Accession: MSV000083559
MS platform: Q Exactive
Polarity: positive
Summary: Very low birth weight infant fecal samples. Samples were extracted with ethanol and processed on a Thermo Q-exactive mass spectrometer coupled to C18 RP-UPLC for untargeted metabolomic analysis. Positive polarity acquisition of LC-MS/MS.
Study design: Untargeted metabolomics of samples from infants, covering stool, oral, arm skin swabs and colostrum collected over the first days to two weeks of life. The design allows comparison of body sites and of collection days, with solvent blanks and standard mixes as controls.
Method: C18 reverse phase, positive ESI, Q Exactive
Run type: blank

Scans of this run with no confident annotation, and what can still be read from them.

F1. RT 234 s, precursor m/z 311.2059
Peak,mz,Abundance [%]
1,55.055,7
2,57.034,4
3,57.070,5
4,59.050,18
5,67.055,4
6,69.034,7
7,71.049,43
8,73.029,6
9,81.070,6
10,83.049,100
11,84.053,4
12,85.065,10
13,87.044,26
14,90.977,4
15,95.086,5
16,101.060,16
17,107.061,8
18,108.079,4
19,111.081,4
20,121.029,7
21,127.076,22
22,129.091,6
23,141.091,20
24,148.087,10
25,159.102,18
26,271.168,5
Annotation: Tentative composition C14H31O7+. Estimated probability 0.64.
Peak formulas, by exact mass: 55.055 C4H7+ | 57.070 C4H9+ | 59.050 C3H7O+ | 67.055 C5H7+ | 69.034 C4H5O+ | 71.049 C4H7O+ | 73.029 C3H5O2+ | 81.070 C6H9+ | 83.049 C5H7O+ | 85.065 C5H9O+ | 87.044 C4H7O2+ | 95.086 C7H11+ | 101.060 C5H9O2+ | 121.029 C7H5O2+ (loss of C7H26O5) | 127.076 C7H11O2+ (loss of C7H20O5) | 129.091 C7H13O2+ (loss of C7H18O5) | 141.091 C8H13O2+ (loss of C6H18O5) | 159.102 C8H15O3+ (loss of C6H16O4)
Candidates for C14H30O7 [M+H]+, with the chance of each: 15% CC(O)COCC(CO)(COCC(C)O)COCC(C)O | 85% not listed

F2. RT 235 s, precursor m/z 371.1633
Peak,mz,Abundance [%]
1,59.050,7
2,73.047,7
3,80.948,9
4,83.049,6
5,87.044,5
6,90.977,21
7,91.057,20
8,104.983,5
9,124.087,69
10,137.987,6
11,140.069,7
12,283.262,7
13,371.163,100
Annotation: Low-mass fragments fit 87.044 C4H7O2+, 59.050 C3H7O+.

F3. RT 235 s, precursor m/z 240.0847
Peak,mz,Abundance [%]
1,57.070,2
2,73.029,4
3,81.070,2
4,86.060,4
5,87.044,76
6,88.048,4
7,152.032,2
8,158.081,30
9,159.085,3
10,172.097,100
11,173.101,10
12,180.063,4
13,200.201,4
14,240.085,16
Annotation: Ion C9H15NNaO5+, likely [M+Na]+ of C9H15NO5; structure open. This ion alone may not settle the call. Estimated probability 0.77.
Peak formulas, by exact mass: 73.029 C3H5O2+ (loss of C6H10NNaO3) | 87.044 C4H7O2+ (loss of C5H8NNaO3) | 158.081 C7H12NO3+ (loss of C2H3NaO2) | 172.097 C8H14NO3+ (loss of CHNaO2) | 240.085 C9H15NNaO5+ precursor

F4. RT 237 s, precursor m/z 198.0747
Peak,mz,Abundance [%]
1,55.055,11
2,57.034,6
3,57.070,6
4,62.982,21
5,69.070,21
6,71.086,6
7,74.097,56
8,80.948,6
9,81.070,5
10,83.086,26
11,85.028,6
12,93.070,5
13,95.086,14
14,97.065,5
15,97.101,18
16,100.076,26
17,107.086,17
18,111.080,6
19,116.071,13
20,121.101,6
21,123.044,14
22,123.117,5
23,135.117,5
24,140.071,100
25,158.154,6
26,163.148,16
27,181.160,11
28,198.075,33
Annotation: Low-mass fragments fit 140.071 C7H10NO2+, 116.071 C5H10NO2+, 100.076 C5H10NO+, 95.086 C7H11+, 93.070 C7H9+, 85.028 C4H5O2+, 83.086 C6H11+, 81.070 C6H9+, 74.097 C4H12N+, 71.086 C5H11+, 69.070 C5H9+, 57.070 C4H9+, 57.034 C3H5O+, 55.055 C4H7+.

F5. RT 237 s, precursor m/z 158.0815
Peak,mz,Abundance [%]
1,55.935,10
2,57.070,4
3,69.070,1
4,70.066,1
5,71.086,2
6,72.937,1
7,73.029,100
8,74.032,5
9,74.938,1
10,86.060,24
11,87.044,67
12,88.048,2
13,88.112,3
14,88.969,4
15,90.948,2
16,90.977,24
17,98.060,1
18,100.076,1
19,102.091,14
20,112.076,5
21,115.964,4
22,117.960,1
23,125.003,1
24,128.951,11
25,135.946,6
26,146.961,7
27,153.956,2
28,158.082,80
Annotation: Tentative composition C7H12NO3+. Estimated probability 0.81.
Peak formulas, by exact mass: 57.070 C4H9+ (loss of C3H3NO3) | 73.029 C3H5O2+ (loss of C4H7NO) | 86.060 C4H8NO+ (loss of C3H4O2) | 87.044 C4H7O2+ (loss of C3H5NO) | 102.091 C5H12NO+ (loss of C2O2) | 112.076 C6H10NO+ (loss of CH2O2) | 158.082 C7H12NO3+ precursor

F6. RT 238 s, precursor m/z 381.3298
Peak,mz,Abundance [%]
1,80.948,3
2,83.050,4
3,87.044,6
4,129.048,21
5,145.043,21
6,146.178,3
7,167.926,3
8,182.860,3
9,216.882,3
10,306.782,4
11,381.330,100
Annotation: Low-mass fragments fit 87.044 C4H7O2+, 83.050 C5H7O+.

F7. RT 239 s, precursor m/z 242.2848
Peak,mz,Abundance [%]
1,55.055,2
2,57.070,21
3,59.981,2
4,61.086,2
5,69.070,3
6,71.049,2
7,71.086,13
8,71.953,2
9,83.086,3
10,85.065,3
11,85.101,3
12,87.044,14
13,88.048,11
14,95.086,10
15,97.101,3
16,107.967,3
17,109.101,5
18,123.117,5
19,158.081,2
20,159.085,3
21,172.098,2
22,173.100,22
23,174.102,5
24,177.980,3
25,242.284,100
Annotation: Ion formula C16H36N+; adduct and structure open.

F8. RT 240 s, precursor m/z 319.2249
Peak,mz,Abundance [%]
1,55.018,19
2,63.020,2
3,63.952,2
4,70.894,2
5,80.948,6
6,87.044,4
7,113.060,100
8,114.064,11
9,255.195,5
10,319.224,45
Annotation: Ion C18H32NaO3+, likely [M+Na]+ of C18H32O3; structure open. This scan alone may not settle the call. Estimated probability 0.81.
Peak formulas, by exact mass: 55.018 C3H3O+ | 87.044 C4H7O2+ | 113.060 C6H9O2+ | 255.195 C15H27O3+ (loss of C3H5Na) | 319.224 C18H32NaO3+ precursor

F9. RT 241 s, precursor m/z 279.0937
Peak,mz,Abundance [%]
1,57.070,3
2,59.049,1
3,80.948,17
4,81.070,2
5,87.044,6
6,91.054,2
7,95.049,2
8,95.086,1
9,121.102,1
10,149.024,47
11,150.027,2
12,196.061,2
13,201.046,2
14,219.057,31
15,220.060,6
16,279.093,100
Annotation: Ion formula C18H16OP+; adduct and structure open.

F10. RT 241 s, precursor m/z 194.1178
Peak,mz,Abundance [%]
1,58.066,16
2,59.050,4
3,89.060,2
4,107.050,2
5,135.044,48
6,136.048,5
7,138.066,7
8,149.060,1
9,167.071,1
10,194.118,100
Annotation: [M]+ of C11H16NO2; a weak lead is (4-carboxyphenyl)methyl-trimethylazanium, C[N+](C)(C)Cc1ccc(C(=O)O)cc1 or something close to it. Estimated probability 0.52.
Peak formulas, by exact mass: 58.066 C3H8N+ (loss of C8H8O2) | 59.050 C3H7O+ (loss of C8H9NO) | 135.044 C8H7O2+ (loss of C3H9N) | 194.118 C11H16NO2+ precursor
Candidates for C11H16NO2 [M]+, with the chance of each: 39% (4-carboxyphenyl)methyl-trimethylazanium, C[N+](C)(C)Cc1ccc(C(=O)O)cc1 | 6% (3-carboxyphenyl)methyl-trimethylazanium, C[N+](C)(C)Cc1cccc(C(=O)O)c1 | 55% not listed

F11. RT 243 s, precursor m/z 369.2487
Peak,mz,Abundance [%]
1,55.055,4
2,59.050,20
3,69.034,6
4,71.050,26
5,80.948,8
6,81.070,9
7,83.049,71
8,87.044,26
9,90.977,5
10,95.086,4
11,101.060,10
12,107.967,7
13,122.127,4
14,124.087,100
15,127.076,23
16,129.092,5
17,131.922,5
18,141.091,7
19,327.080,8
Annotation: Low-mass fragments fit 127.076 C7H11O2+, 101.060 C5H9O2+, 87.044 C4H7O2+, 83.049 C5H7O+, 81.070 C6H9+, 71.050 C4H7O+, 69.034 C4H5O+, 59.050 C3H7O+.

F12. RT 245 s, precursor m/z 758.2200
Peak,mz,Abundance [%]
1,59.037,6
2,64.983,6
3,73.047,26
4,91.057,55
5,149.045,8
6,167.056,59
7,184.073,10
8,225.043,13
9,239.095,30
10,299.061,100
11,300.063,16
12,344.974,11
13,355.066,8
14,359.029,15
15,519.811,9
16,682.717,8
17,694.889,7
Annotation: Likely siloxane background ion. Estimated probability 0.95.

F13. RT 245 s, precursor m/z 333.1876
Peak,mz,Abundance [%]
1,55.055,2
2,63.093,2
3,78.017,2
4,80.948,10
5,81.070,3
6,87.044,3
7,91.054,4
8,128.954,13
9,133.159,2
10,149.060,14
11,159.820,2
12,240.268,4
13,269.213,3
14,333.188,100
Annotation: Low-mass fragments fit 91.054 C7H7+, 87.044 C4H7O2+, 81.070 C6H9+, 55.055 C4H7+.

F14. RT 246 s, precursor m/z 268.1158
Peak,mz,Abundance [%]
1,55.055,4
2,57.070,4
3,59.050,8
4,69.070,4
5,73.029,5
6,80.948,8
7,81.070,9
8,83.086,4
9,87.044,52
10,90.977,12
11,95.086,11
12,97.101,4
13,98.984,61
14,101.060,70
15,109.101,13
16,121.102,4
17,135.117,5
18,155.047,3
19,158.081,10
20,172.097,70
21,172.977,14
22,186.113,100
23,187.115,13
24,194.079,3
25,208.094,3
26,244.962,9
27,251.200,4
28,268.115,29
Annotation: Low-mass fragments fit 109.101 C8H13+, 101.060 C5H9O2+, 95.086 C7H11+, 87.044 C4H7O2+, 81.070 C6H9+, 59.050 C3H7O+.

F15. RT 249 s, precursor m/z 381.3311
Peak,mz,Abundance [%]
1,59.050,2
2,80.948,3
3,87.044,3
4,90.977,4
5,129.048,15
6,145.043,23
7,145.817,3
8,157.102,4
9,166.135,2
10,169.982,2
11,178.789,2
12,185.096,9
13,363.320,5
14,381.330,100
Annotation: Mass differences fit H2O to 363.320. Low-mass fragments fit 157.102 C12H13+, 87.044 C4H7O2+, 59.050 C3H7O+.
